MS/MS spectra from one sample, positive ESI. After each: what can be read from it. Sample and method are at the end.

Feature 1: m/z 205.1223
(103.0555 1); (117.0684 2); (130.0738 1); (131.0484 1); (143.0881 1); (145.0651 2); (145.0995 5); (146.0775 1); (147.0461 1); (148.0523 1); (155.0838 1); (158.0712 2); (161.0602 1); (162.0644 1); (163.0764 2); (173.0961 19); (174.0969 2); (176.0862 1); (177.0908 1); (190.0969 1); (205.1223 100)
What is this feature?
The ion is C13H17O2+. This scan alone may not settle the call. Retention 4.1 min.
Assigned peaks: 131.0484 C9H7O+ | 145.0651 C10H9O+ | 161.0602 C10H9O2+ | 173.0961 C12H13O+ | 205.1223 C13H17O2+ (precursor)

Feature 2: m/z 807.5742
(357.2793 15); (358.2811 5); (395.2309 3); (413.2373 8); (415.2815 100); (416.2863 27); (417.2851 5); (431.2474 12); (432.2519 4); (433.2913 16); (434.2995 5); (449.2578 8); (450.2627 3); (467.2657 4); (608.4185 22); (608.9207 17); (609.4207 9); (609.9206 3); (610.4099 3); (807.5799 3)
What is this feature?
The ion is C48H80NaO8+. This scan alone may not settle the call. Retention 4.2 min.
Assigned peaks: 357.2793 C24H37O2+ | 415.2815 C24H40NaO4+ | 433.2913 C24H42NaO5+ | 807.5799 C48H80NaO8+ (precursor)

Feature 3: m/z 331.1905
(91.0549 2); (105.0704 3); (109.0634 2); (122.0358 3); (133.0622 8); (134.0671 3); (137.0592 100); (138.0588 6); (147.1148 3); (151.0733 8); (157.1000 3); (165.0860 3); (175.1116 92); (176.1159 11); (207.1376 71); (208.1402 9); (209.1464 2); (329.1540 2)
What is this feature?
[M+H]+ of C20H26O4; best candidate, uncertain: dihydroguaiaretic acid, COc1cc(CC(C)C(C)Cc2ccc(O)c(OC)c2)ccc1O. Class: Dibenzylbutane lignans. Retention 4.2 min.
Chance of each structure for C20H26O4 [M+H]+: 69% dihydroguaiaretic acid, COc1cc(CC(C)C(C)Cc2ccc(O)c(OC)c2)ccc1O | 31% other
Assigned peaks: 137.0592 C8H9O2+ | 175.1116 C12H15O+ | 207.1376 C13H19O2+

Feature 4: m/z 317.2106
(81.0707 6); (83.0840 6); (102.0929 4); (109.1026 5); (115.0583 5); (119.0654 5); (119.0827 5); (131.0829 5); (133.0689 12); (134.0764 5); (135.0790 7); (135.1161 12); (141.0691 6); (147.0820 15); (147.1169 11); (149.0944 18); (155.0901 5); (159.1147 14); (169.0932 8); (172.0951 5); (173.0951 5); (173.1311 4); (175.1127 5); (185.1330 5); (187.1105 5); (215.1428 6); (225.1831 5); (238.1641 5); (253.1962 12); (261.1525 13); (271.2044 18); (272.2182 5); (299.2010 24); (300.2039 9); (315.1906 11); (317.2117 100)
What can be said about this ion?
The ion is C20H29O3+. Retention 4.3 min.

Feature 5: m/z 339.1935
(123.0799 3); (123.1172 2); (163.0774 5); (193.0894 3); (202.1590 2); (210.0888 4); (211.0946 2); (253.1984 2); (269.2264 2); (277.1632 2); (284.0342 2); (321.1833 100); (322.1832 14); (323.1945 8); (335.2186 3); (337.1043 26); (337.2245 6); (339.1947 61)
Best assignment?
Best ion formula, uncertain: C20H28NaO3+. Retention 4.3 min.
Chance of each structure for C20H28O3 [M+Na]+: 28% CC(C)(O)c1ccc2c(c1)CCC1C(C)(C(=O)O)CCCC21C | 6% CC(C)c1ccc2c(c1)C(O)CC1C(C)(C(=O)O)CCCC21C | 66% other
Assigned peaks: 321.1833 C20H26NaO2+ | 339.1947 C20H28NaO3+ (precursor)

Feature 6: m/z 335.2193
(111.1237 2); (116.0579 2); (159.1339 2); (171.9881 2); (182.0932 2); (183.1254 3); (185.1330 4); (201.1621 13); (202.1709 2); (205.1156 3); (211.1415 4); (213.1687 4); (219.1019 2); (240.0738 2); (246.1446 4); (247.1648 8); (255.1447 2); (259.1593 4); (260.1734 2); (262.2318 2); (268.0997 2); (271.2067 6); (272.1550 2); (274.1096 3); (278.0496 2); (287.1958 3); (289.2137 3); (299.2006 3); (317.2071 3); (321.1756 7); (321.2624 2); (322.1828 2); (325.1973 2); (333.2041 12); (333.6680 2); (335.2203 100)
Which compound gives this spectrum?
Best ion formula, uncertain: C18H32NaO4+. Retention 4.4 min.

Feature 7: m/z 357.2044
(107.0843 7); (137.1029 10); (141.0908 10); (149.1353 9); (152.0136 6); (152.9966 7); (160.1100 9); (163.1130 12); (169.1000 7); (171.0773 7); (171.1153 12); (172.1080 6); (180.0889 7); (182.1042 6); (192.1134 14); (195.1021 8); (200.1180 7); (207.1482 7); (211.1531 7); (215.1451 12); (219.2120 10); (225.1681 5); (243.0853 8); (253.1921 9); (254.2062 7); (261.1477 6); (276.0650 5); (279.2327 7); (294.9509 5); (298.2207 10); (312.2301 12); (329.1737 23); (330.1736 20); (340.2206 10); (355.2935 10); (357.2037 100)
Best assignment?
Best ion formula, uncertain: C20H30NaO4+. This scan alone may not settle the call. Retention 4.7 min.

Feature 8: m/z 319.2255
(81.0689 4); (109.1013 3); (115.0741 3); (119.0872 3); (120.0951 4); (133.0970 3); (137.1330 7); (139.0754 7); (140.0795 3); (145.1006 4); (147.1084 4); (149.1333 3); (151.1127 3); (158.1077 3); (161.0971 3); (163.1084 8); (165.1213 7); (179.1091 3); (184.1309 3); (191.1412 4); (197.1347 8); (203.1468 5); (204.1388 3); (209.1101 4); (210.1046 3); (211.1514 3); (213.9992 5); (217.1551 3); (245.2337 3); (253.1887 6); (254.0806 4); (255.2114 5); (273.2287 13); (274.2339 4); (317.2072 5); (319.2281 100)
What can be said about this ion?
Best ion formula, uncertain: C20H31O3+. This scan alone may not settle the call. Retention 4.7 min.
